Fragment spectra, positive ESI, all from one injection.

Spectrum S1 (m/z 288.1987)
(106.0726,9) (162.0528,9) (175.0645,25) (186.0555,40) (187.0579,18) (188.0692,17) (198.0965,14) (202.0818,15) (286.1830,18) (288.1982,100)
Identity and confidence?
Best ion formula, uncertain: C18H26NO2+. This scan alone may not settle the call. Observed at 363 s.

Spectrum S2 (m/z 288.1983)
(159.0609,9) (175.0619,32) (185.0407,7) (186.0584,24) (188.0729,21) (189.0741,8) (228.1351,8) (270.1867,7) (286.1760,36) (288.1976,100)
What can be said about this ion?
Reads as calcium adduct ion (CaC17H30N+). (p = 0.56). Observed at 357 s.

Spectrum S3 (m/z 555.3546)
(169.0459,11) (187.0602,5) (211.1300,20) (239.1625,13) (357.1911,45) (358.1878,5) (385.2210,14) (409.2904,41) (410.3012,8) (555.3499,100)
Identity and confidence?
Tentatively CCCCCCCCCC(CC(=O)O)OC(=O)CC(CCCCCCC)OC1OC(C)C(O)C(O)C1O or a related isomer (C28H52O9, [M+Na]+). Likely class: Fatty Acyls. (p = 0.52). Observed at 351 s.
Peaks:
  169.0459 C6H10NaO4+
  187.0602 C8H11O5+
  211.1300 C10H20NaO3+
  409.2904 C22H42NaO5+
  555.3499 precursor
Structure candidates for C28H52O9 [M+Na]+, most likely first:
  CCCCCCCCCC(CC(=O)O)OC(=O)CC(CCCCCCC)OC1OC(C)C(O)C(O)C1O: 0.40
  CCCCCCCCCC(CC(=O)OC(CCCCCCC)CC(=O)O)OC1OC(C)C(O)C(O)C1O: 0.15
  something else: 0.45

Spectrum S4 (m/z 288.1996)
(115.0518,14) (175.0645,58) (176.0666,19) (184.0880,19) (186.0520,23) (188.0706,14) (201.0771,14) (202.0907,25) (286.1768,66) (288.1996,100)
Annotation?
Reads as calcium adduct ion (CaC17H30N+). (p = 0.56). Observed at 353 s.

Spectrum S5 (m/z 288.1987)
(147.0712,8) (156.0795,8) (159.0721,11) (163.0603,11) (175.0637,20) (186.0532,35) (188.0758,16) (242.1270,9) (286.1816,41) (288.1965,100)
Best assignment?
Composition C18H26NO2+; not identified further. Observed at 367 s.

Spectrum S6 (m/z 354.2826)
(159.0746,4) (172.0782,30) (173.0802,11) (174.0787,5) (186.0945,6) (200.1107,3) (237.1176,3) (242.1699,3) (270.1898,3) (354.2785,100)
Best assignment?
Best ion formula, uncertain: C24H36NO+. This scan alone may not settle the call. Observed at 349 s.

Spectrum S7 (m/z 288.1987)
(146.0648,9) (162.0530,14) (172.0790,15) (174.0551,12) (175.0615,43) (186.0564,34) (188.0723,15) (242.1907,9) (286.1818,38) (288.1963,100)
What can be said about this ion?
Reads as magnesium adduct ion (MgC14H29N2ONa+). (p = 0.58). Observed at 355 s.

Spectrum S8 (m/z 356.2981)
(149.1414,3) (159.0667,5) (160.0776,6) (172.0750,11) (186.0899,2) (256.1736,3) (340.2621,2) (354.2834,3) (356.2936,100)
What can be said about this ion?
C24H38NO+; most likely C24H37NO as [M+H]+. No structure assigned. This scan alone may not settle the call. (p = 0.71). Observed at 376 s.
Peaks:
  172.0750 C11H10NO+
  186.0899 C12H12NO+
  340.2621 C23H34NO+ (loss of CH4)
  356.2936 precursor
Structure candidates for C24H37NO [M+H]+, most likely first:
  3-pentadecyl-2H-isoquinolin-1-one, CCCCCCCCCCCCCCCc1cc2ccccc2c(=O)[nH]1: 0.25
  2-methyl-3-tetradecyl-1H-quinolin-4-one, CCCCCCCCCCCCCCc1c(C)[nH]c2ccccc2c1=O: 0.07
  3-pentadecyl-1H-quinolin-2-one, CCCCCCCCCCCCCCCc1cc2ccccc2[nH]c1=O: 0.05
  3-ethyl-2-tridecyl-1H-quinolin-4-one, CCCCCCCCCCCCCc1[nH]c2ccccc2c(=O)c1CC: 0.03
  something else: 0.60

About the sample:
Species: Pseudomonas aeruginosa
MS platform: microTOF LC
Study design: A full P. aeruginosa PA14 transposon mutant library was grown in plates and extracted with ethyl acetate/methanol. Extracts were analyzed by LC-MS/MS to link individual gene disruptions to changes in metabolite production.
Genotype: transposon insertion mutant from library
Extract: ethyl acetate/methanol
Strain: PA14
Study: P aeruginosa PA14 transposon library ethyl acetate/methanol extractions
